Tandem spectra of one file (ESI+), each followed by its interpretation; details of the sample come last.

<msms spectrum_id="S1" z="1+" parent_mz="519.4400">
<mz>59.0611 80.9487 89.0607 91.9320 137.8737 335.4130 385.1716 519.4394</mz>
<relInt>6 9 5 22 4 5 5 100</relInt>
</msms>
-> Best ion formula, uncertain: C31H60NaO4+. This ion alone may not settle the call. Retention 0.9 min.

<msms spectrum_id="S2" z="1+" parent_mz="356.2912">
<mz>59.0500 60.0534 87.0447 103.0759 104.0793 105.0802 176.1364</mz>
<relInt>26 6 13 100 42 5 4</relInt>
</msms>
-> Small ions: 87.0447 C4H7O2+, 59.0500 C3H7O+. Retention 0.4 min.

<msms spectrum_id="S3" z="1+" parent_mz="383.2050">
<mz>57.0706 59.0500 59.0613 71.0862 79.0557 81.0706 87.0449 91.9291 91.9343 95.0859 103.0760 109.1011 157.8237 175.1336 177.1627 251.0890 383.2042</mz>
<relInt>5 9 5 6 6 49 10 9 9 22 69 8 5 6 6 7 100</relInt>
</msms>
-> Best ion formula, uncertain: C18H32NaO7+. The call may need more than this one scan. Estimated probability 0.58. Retention 0.7 min.
Ranked candidates for C18H32O7 [M+Na]+: 0.43 Tributyl citrate, CCCCOC(=O)CC(O)(CC(=O)OCCCC)C(=O)OCCCC; 0.57 not listed
Peak assignments: 57.0706: C4H9+; 59.0500: C3H7O+; 71.0862: C5H11+; 79.0557: C6H7+; 81.0706: C6H9+; 87.0449: C4H7O2+; 95.0859: C7H11+; 103.0760: C5H11O2+; 109.1011: C8H13+; 175.1336: C9H19O3+; 251.0890: C11H16NaO5+ (loss of C7H16O2); 383.2042: C18H32NaO7+ precursor

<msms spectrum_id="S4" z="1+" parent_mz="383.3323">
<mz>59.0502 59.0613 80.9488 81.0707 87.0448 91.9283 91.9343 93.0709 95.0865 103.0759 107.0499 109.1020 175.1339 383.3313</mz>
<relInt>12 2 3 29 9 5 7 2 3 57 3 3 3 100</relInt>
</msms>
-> Best ion formula, uncertain: C27H43O+. The call may need more than this one scan. Retention 0.1 min.

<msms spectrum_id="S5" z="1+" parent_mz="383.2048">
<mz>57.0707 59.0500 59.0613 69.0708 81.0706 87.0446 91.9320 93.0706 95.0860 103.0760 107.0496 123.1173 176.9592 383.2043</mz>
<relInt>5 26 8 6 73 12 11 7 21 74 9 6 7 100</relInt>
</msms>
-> Best ion formula, uncertain: C18H32NaO7+. The call may need more than this one scan. Estimated probability 0.62. Retention 0.1 min.
Ranked candidates for C18H32O7 [M+Na]+: 0.32 Tributyl citrate, CCCCOC(=O)CC(O)(CC(=O)OCCCC)C(=O)OCCCC; 0.05 tris(2-methylpropyl) 2-hydroxypropane-1,2,3-tricarboxylate, CC(C)COC(=O)CC(O)(CC(=O)OCC(C)C)C(=O)OCC(C)C; 0.05 dibutyl 2-(1-butylperoxyethenyl)-2-hydroxybutanedioate, C=C(OOCCCC)C(O)(CC(=O)OCCCC)C(=O)OCCCC; 0.58 not listed
Peak assignments: 57.0707: C4H9+; 59.0500: C3H7O+; 69.0708: C5H9+; 81.0706: C6H9+; 87.0446: C4H7O2+; 93.0706: C7H9+; 95.0860: C7H11+; 103.0760: C5H11O2+; 107.0496: C7H7O+; 123.1173: C9H15+; 383.2043: C18H32NaO7+ precursor

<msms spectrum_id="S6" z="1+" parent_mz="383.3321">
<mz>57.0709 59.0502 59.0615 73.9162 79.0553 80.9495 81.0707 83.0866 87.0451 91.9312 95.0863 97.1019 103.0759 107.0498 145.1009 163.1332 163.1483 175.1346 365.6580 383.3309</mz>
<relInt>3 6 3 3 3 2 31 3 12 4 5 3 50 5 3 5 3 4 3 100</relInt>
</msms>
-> Small ions: 163.1332 C8H19O3+, 97.1019 C7H13+, 95.0863 C7H11+, 87.0451 C4H7O2+, 83.0866 C6H11+, 81.0707 C6H9+, 79.0553 C6H7+, 59.0615 C2H7N2+, 59.0502 C3H7O+, 57.0709 C4H9+. Retention 0.5 min.

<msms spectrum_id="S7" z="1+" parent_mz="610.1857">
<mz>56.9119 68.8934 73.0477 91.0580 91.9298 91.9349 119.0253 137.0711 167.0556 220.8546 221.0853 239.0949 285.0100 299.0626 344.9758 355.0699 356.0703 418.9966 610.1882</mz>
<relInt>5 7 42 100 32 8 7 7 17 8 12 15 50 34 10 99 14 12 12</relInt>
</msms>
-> Reads as siloxane background ion. Estimated probability 0.95. Retention 0.1 min.

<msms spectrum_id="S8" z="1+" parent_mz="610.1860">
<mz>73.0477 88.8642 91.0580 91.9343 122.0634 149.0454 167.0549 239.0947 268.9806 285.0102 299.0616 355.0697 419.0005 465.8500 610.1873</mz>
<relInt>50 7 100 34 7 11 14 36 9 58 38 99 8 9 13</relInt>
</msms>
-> Reads as siloxane background ion. Estimated probability 0.95. Retention 0.7 min.

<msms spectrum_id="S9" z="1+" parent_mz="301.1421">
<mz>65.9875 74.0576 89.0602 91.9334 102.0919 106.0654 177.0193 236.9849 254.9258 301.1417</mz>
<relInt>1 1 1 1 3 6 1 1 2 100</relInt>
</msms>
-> Small ions: 106.0654 C7H8N+, 89.0602 C4H9O2+. Often a marker: 89.0602 (polyethylene glycol unit); isomers are possible. Retention 1.0 min.

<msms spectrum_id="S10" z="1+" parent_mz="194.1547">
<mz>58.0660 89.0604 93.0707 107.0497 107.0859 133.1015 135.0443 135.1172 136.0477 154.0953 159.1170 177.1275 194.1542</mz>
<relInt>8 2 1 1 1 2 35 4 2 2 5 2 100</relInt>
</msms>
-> Ion C12H20NO+, likely [M+H]+ of C12H19NO; structure open. Retention 0.3 min.

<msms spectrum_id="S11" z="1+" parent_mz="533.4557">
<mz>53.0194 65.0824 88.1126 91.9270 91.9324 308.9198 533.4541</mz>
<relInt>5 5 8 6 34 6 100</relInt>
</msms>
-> Composition C32H62NaO4+; not identified further. This ion alone may not settle the call. Retention 0.5 min.

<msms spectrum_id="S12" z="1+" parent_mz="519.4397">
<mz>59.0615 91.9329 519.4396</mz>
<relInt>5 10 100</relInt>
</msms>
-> Best ion formula, uncertain: C31H60NaO4+. This ion alone may not settle the call. Retention 0.4 min.

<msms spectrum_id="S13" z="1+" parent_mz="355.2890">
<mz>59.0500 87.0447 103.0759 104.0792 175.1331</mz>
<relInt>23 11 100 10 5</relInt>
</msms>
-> Ion C17H40NO6+, likely [M+NH4]+ of C17H36O6; structure open. What was isolated is the M+1 isotope of that ion. Estimated probability 0.77. Retention 0.7 min.

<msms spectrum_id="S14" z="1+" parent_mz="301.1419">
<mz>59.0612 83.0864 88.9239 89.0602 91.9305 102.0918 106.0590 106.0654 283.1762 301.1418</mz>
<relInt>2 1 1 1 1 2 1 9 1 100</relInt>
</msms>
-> Small ions: 106.0654 C7H8N+, 89.0602 C4H9O2+, 83.0864 C6H11+, 59.0612 C2H7N2+. Often a marker: 89.0602 (polyethylene glycol unit); isomers are possible. Retention 0.2 min.

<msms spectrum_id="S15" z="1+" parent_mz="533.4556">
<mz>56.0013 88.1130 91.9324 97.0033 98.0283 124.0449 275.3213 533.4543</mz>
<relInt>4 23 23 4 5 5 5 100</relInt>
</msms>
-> Composition C32H62NaO4+; not identified further. This ion alone may not settle the call. Retention 0.1 min.

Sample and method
Sample origin: Homo sapiens
Acquired on: Q-Exactive
Preparation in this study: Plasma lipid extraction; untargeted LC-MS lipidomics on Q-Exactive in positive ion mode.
Method: positive mode LC-MS, Q-Exactive
Clinical group: early-stage lung cancer
Material: plasma
Study: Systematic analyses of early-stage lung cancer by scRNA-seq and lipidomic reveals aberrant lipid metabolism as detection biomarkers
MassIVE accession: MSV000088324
